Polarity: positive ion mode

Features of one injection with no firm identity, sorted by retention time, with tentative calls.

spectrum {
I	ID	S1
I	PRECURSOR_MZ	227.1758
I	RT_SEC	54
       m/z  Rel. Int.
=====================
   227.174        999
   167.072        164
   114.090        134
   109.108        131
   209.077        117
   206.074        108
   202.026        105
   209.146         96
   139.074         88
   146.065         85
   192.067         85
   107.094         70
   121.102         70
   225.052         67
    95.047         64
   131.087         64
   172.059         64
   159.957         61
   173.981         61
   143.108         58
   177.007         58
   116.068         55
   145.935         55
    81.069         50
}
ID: Best ion formula, uncertain: C12H23N2O2+. This scan alone may not settle the call.

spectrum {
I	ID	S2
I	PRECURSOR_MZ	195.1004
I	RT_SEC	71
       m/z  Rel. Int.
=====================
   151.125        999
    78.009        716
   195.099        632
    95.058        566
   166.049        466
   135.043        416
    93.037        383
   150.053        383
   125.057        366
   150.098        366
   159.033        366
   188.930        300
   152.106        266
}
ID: Best ion formula, uncertain: C11H15O3+. This scan alone may not settle the call.

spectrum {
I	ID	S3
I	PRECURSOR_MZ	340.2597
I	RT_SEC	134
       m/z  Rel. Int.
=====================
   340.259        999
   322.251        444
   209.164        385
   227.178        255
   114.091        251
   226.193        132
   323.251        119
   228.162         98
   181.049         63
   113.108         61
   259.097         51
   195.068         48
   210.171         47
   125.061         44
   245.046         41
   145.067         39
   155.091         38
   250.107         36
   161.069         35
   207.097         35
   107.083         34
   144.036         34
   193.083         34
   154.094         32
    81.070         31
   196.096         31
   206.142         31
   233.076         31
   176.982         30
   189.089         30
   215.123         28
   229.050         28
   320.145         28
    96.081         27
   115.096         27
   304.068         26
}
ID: Best ion formula, uncertain: C18H34N3O3+. This scan alone may not settle the call.
